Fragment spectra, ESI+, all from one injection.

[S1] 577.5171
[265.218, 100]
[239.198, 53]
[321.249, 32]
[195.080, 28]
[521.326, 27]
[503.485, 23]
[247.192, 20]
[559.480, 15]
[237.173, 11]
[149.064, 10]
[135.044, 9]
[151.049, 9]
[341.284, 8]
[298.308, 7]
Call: Best ion formula, uncertain: C37H69O4+. A better scan would help confirm this. Observed at 32.3 min.

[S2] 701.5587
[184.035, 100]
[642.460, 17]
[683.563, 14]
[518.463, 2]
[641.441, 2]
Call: Best ion formula, uncertain: C39H78N2O6P+. A better scan would help confirm this. Observed at 32.5 min.

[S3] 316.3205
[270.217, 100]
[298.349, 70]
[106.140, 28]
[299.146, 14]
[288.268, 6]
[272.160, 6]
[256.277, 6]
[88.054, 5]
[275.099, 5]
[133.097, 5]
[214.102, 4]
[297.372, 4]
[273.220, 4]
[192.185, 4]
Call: Best ion formula, uncertain: C19H42NO2+. Observed at 32.0 min.

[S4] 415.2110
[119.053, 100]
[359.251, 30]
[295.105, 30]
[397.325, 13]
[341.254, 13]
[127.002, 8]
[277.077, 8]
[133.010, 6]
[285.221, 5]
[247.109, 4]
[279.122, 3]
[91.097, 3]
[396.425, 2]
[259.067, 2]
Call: Best ion formula, uncertain: C24H31O6+. Another ion of the same compound would help confirm this. Much of the strong signal is not assigned to this ion. Observed at 32.5 min.

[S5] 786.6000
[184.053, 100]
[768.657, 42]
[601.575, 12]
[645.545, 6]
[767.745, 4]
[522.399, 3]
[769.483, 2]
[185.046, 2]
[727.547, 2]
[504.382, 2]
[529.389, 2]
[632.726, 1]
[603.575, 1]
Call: Best ion formula, uncertain: C44H85NO8P+. Observed at 31.9 min.
Fragment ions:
- 601.575: C37H77O5+ (loss of C7H8NO3P)
- 645.545: C41H73O5+ (loss of C3H12NO3P)

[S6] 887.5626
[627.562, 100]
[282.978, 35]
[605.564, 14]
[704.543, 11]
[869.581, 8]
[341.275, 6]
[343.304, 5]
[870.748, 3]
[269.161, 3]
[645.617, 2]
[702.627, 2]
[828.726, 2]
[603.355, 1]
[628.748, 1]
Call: Ion C45H85NaO13P+, likely [M+Na]+ of C45H85O13P; structure open. A better scan would help confirm this. Observed at 32.6 min.

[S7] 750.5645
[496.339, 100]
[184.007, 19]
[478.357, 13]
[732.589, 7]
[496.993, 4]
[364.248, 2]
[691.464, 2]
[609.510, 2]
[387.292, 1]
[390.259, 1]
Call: Tentatively the lipid PC 32:0;O (C40H80NO9P, [M+H]+). A better scan would help confirm this. Observed at 31.8 min.
Fragment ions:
- 496.339: C24H51NO7P+

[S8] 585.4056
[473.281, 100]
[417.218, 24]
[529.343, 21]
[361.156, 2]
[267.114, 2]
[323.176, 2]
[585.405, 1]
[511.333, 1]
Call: Best ion formula, uncertain: C36H58O4P+. Observed at 32.4 min.
Fragment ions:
- 417.218: C24H34O4P+ (loss of C12H24)
- 473.281: C28H42O4P+ (loss of C8H16)
- 529.343: C32H50O4P+ (loss of C4H8)
- 585.405: precursor

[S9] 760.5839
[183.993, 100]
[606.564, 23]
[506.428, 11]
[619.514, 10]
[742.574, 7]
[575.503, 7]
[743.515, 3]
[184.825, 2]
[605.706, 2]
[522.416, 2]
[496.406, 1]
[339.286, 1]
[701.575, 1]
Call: Ion formula C42H83NO8P+; adduct and structure open. A better scan would help confirm this. Observed at 32.6 min.

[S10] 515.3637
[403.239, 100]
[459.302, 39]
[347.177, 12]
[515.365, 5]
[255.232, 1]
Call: Tentatively Irgafos 38, CCOP(Oc1c(C)cc(C(C)(C)C)cc1C(C)(C)C)Oc1c(C)cc(C(C)(C)C)cc1C(C)(C)C or a related isomer (C32H51O3P, [M+H]+). Observed at 32.4 min.
Fragment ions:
- 347.177: C20H28O3P+ (loss of C12H24)
- 403.239: C24H36O3P+ (loss of C8H16)
- 459.302: C28H44O3P+ (loss of C4H8)
- 515.365: precursor
Ranked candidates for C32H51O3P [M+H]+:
- Irgafos 38, CCOP(Oc1c(C)cc(C(C)(C)C)cc1C(C)(C)C)Oc1c(C)cc(C(C)(C)C)cc1C(C)(C)C 0.21
- CCCCOP(Oc1ccc(C(C)(C)C)cc1C(C)(C)C)Oc1ccc(C(C)(C)C)cc1C(C)(C)C (in silico) 0.07
- tert-butyl bis(2,4-ditert-butylphenyl) phosphite, CC(C)(C)OP(Oc1ccc(C(C)(C)C)cc1C(C)(C)C)Oc1ccc(C(C)(C)C)cc1C(C)(C)C 0.07
- other 0.65

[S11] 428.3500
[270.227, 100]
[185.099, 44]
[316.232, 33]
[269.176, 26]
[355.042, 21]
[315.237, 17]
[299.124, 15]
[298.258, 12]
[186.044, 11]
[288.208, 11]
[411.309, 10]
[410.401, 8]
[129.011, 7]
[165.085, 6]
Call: Best ion formula, uncertain: C28H46NO2+. A better scan would help confirm this. Much of the strong signal is not assigned to this ion. Observed at 32.6 min.

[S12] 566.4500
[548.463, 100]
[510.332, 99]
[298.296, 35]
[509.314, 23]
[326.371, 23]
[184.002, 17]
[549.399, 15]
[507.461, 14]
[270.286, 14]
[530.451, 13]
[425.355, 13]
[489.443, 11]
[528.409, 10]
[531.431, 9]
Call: Best ion formula, uncertain: C30H65NO6P+. A better scan would help confirm this. Much of the strong signal is not assigned to this ion. Observed at 32.2 min.

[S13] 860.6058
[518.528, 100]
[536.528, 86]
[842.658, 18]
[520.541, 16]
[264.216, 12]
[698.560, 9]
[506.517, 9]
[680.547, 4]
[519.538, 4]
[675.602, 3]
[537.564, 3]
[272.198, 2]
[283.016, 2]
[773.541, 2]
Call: Best ion formula, uncertain: C46H86NO13+. A better scan would help confirm this. Observed at 32.3 min.

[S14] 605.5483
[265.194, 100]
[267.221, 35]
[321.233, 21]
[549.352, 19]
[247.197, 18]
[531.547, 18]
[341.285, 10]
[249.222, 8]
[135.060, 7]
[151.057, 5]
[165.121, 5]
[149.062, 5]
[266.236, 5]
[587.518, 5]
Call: Best ion formula, uncertain: C39H73O4+. A better scan would help confirm this. Observed at 32.3 min.
Fragment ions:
- 249.222: C17H29O+
- 265.194: C20H25+
- 531.547: C37H71O+ (loss of C2H2O3)

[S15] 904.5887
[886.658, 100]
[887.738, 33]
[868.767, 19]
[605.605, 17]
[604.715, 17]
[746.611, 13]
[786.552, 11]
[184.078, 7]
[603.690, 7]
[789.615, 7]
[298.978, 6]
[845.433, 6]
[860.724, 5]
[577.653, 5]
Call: Best ion formula, uncertain: C47H87NO13P+. Much of the strong signal is not assigned to this ion. Observed at 32.0 min.

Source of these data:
Organism: Homo sapiens
Mass spectrometer: LTQ Orbitrap Velos
Study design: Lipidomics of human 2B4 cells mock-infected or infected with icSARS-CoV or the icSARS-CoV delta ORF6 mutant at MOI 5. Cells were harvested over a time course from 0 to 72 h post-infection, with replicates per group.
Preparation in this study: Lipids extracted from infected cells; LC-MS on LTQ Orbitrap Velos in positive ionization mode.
Dose: MOI 5
Treatment: icSARS-CoV delta ORF6 mutant infection
Time: 0 h post-infection
Strain: 2B4
Method: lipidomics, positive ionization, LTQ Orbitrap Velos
Material: cells
Title: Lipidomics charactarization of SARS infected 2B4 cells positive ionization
Tags: proteomics
Accession: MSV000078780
